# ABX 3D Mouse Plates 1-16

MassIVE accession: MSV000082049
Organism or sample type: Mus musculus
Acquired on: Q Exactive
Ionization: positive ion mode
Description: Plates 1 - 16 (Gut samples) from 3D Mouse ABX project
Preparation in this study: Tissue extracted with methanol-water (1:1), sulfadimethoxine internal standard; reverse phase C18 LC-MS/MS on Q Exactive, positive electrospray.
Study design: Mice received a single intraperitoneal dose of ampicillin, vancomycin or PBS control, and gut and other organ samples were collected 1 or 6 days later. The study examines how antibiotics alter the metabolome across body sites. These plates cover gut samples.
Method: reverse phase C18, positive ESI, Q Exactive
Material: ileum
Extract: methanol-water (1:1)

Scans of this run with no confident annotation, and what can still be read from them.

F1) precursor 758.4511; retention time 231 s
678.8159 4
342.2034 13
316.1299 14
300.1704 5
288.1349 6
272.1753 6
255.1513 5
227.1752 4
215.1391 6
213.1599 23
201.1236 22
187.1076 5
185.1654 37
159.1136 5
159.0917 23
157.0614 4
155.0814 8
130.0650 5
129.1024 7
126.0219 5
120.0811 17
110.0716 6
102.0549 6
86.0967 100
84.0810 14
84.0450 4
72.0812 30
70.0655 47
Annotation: Small ions: 159.1136 C7H15N2O2+, 159.0917 C10H11N2+, 120.0811 C8H10N+, 110.0716 C5H8N3+, 102.0549 C4H8NO2+, 86.0967 C5H12N+, 84.0810 C5H10N+, 72.0812 C4H10N+, 70.0655 C4H8N+.

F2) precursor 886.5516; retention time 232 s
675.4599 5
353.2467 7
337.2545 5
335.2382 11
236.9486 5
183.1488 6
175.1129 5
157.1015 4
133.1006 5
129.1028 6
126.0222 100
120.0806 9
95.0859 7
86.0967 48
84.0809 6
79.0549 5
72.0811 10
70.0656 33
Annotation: Small ions: 120.0806 C8H10N+, 95.0859 C7H11+, 86.0967 C5H12N+, 84.0809 C5H10N+, 72.0811 C4H10N+, 70.0656 C4H8N+.

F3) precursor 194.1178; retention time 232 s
194.1180 100 precursor
135.0442 72 C8H7O2+
107.0492 4 C7H7O+
58.0657 19 C3H8N+
Annotation: [M]+ of C11H16NO2; best candidate, uncertain: (4-carboxyphenyl)methyl-trimethylazanium, C[N+](C)(C)Cc1ccc(C(=O)O)cc1. Confidence 0.58.
Ranked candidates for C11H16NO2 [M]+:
- (4-carboxyphenyl)methyl-trimethylazanium, C[N+](C)(C)Cc1ccc(C(=O)O)cc1: 58%
- (3-carboxyphenyl)methyl-trimethylazanium, C[N+](C)(C)Cc1cccc(C(=O)O)c1: 6%
- none of these: 36%

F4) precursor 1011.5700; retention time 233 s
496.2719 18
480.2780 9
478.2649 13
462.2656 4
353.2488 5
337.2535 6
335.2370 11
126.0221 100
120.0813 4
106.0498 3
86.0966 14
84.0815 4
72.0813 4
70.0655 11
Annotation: Small ions: 86.0966 C5H12N+, 70.0655 C4H8N+.

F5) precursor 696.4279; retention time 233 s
355.1976 49
354.7906 3
327.2023 6
242.1141 100 C10H16N3O4+
229.1550 18 C11H21N2O3+
214.1201 5
131.0815 12 C5H11N2O2+
129.1025 10
129.0656 4 C5H9N2O2+
120.0809 17 C8H10N+
114.0551 39 C5H8NO2+
110.0714 4 C5H8N3+
102.0549 6 C4H8NO2+
101.0711 52 C4H9N2O+
86.0966 38 C5H12N+
86.0604 5 C4H8NO+
84.0811 14 C5H10N+
84.0446 16 C4H6NO+
72.0811 14 C4H10N+
70.0654 44 C4H8N+
56.0501 3
Annotation: Ion formula probably C33H58N7O9+. Confidence 0.69.

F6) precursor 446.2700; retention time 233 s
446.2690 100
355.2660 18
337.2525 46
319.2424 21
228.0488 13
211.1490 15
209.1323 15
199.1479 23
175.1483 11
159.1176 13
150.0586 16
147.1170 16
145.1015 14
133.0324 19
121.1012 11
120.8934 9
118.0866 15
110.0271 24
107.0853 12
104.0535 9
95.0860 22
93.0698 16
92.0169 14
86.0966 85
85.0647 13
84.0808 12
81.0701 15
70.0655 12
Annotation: Small ions: 159.1176 C12H15+, 147.1170 C11H15+, 145.1015 C11H13+, 121.1012 C9H13+, 118.0866 C5H12NO2+, 107.0853 C8H11+, 95.0860 C7H11+, 93.0698 C7H9+, 86.0966 C5H12N+, 85.0647 C5H9O+, 84.0808 C5H10N+, 81.0701 C6H9+, 70.0655 C4H8N+.

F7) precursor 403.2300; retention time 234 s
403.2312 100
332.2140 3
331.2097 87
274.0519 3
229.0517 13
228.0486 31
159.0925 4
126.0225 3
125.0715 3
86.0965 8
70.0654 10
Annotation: Small ions: 86.0965 C5H12N+, 70.0654 C4H8N+.

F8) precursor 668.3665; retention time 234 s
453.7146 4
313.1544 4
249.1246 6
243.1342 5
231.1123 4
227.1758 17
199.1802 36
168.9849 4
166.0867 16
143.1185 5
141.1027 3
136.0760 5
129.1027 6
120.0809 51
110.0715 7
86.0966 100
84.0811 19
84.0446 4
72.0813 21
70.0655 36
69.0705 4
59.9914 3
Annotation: Small ions: 143.1185 C7H15N2O+, 120.0809 C8H10N+, 110.0715 C5H8N3+, 86.0966 C5H12N+, 84.0811 C5H10N+, 72.0813 C4H10N+, 70.0655 C4H8N+.

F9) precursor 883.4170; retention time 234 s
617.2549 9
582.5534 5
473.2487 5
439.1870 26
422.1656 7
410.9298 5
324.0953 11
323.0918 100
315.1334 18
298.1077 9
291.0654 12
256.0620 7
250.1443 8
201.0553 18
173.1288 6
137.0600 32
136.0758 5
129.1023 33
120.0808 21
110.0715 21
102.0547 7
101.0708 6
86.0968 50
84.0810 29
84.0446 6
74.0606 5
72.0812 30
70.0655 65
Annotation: Small ions: 173.1288 C8H17N2O2+, 136.0758 C8H10NO+, 120.0808 C8H10N+, 110.0715 C5H8N3+, 102.0547 C4H8NO2+, 101.0708 C4H9N2O+, 86.0968 C5H12N+, 84.0810 C5H10N+, 84.0446 C4H6NO+, 72.0812 C4H10N+, 70.0655 C4H8N+.

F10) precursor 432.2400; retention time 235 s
432.2424 28 precursor
414.2358 15
304.1219 10 C13H22NO5S+
293.2112 38 C18H29O3+
247.8519 6
232.1003 6 C10H18NO3S+
228.0491 9 C13H10NOS+
213.1660 5
173.1180 8 C9H17O3+
139.1119 12 C9H15O+
133.1018 5 C10H13+
120.0810 9 C8H10N+
118.0865 100 C5H12NO2+
109.1013 7 C8H13+
107.0858 8 C8H11+
105.0701 5 C8H9+
93.9049 5
86.0967 12 C5H12N+
81.0704 11 C6H9+
69.0703 19 C5H9+
Annotation: Ion formula probably C21H38NO6S+. This scan alone may not settle the call. Confidence 0.65.

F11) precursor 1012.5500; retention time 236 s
552.4316 3
496.2722 13
480.2776 16
478.2625 6
466.7545 3
462.2685 12
444.3323 3
393.2635 3
353.2478 4 C24H33O2+
337.2507 4 C22H34NaO+
215.1402 3
208.0636 3
187.1449 4 C9H19N2O2+
161.1317 3
136.0755 3
129.1031 4
126.0221 100
106.0503 3
101.0712 3
86.0967 17 C5H12N+
84.0810 7 C5H10N+
72.0812 6 C4H10N+
70.0655 17 C4H8N+
Annotation: Ion C51H75N9NaO11+, likely [M+Na]+ of C51H75N9O11; structure open. This ion alone may not settle the call. Confidence 0.86.

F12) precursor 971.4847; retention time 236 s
326.1719 31
261.1224 6
247.1443 8 C14H19N2O2+
245.1287 4 C14H17N2O2+
235.1086 7 C12H15N2O3+
233.1264 4 C9H13N8+
219.1491 21 C13H19N2O+
212.1039 4 C9H14N3O3+
211.1444 22 C11H19N2O2+
183.1495 48 C10H19N2O+
136.0762 34 C8H10NO+
121.0830 4
120.0810 46 C8H10N+
86.0967 32 C5H12N+
84.0809 6 C5H10N+
72.0811 16 C4H10N+
70.0655 100 C4H8N+
Annotation: Ion formula probably C50H67N8O12+. Confidence 0.83.

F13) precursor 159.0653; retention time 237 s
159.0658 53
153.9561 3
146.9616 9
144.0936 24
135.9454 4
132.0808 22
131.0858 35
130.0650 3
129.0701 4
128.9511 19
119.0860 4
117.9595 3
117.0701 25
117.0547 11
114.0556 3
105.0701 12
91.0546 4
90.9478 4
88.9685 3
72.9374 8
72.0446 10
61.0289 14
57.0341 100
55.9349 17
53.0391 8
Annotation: Ion C7H11O4+, likely [M+H]+ of C7H10O4; structure open.

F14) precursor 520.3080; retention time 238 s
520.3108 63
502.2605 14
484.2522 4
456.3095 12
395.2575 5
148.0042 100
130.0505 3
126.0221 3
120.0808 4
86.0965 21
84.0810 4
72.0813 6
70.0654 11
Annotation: Small ions: 86.0965 C5H12N+, 72.0813 C4H10N+, 70.0654 C4H8N+.

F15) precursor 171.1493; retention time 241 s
171.1495 100 precursor
156.0936 7
148.9775 13
143.0857 6
130.9666 6
93.0575 6
89.0711 95 C3H9N2O+
83.0859 15 C6H11+
72.0448 64 C3H6NO+
55.0547 8 C4H7+
Annotation: Ion C9H19N2O+, likely [M+H]+ of C9H18N2O; structure open. Confidence 0.89.
Ranked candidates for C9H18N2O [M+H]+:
- 3-Cyclohexyl-1,1-dimethylurea, CN(C)C(=O)NC1CCCCC1: 27%
- none of these: 73%

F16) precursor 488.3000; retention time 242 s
488.3004 100 precursor
444.1908 7
409.9950 6
344.4064 6
293.0902 5
242.9017 4
233.1659 7
201.1240 6
182.0566 5
135.9218 6
131.0706 9 C6H11O3+
120.0807 18 C8H10N+
86.0967 52 C5H12N+
72.0813 5 C4H10N+
70.0655 25 C4H8N+
59.0497 10 C3H7O+
Annotation: Ion formula probably C28H42NO6+. This ion alone may not settle the call. Confidence 0.61.

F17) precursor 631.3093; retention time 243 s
337.2540 12
270.2534 6
241.0323 24
227.1433 9 C16H19O+
209.1329 9
208.1291 6
151.9832 14
150.0556 7 C8H8NO2+
136.0758 9 C8H10NO+
129.1026 8
122.0269 6 C3H8NO2S+
120.9836 7
120.0818 21 C8H10N+
116.0709 6 C5H10NO2+
110.0713 8
102.0554 7 C4H8NO2+
87.0550 8 C3H7N2O+
86.0967 100 C5H12N+
84.0811 38 C5H10N+
84.0446 8 C4H6NO+
72.0811 29 C4H10N+
70.0655 39 C4H8N+
Annotation: Ion formula probably C30H51N2O8S2+. This scan alone may not settle the call. Confidence 0.89.

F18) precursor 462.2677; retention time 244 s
462.2681 46 precursor
337.2530 45 C24H33O+
319.2426 30 C24H31+
227.1795 10 C17H23+
227.1436 13 C16H19O+
223.1485 11 C17H19+
213.1642 18 C16H21+
209.1331 14 C16H17+
208.0643 22 C7H14NO4S+
199.1484 20 C15H19+
185.1328 16 C14H17+
175.1485 12 C13H19+
175.1121 7 C12H15O+
173.1328 11 C13H17+
161.1328 28 C12H17+
159.1171 33 C12H15+
157.1017 8 C12H13+
147.1171 18 C11H15+
145.1015 12 C11H13+
133.1014 10 C10H13+
126.0221 100 C2H8NO3S+
121.1013 8 C9H13+
119.0857 10 C9H11+
107.0858 9 C8H11+
105.0701 10 C8H9+
95.0856 8 C7H11+
85.0650 8 C5H9O+
81.0702 10 C6H9+
Annotation: Ion formula probably C26H40NO4S+. Confidence 0.64.

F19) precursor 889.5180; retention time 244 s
425.3136 8
376.2251 7
326.2445 18 C17H32N3O3+
312.2280 5 C16H30N3O3+
302.1498 69 C16H20N3O3+
263.1399 7 C14H19N2O3+
249.1598 8 C14H21N2O2+
235.1448 5 C13H19N2O2+
233.1309 6
227.1758 55 C12H23N2O2+
213.1612 6
204.1393 7 C13H18NO+
199.1808 36 C11H23N2O+
199.1446 8 C10H19N2O2+
188.0712 6 C11H10NO2+
185.1641 4
171.1492 7 C9H19N2O+
159.0917 5 C10H11N2+
136.0763 31 C8H10NO+
129.1024 16
120.0811 21 C8H10N+
110.0717 15 C5H8N3+
86.0967 63 C5H12N+
84.0811 21 C5H10N+
84.0445 6 C4H6NO+
72.0811 39 C4H10N+
70.0656 100 C4H8N+
61.9013 4
Annotation: Tentatively CC(C)CC(N)C(=O)NC(CC(C)C)C(=O)NC(C(=O)NC(C(=O)NC(Cc1ccc(O)cc1)C(=O)N1CCCC1C(=O)NC(Cc1c[nH]c2ccccc12)C(=O)O)C(C)C)C(C)C or a related isomer (C47H68N8O9, [M+H]+). Confidence 0.63.
Ranked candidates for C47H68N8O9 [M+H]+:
- CC(C)CC(N)C(=O)NC(CC(C)C)C(=O)NC(C(=O)NC(C(=O)NC(Cc1ccc(O)cc1)C(=O)N1CCCC1C(=O)NC(Cc1c[nH]c2ccccc12)C(=O)O)C(C)C)C(C)C: 63%
- none of these: 37%
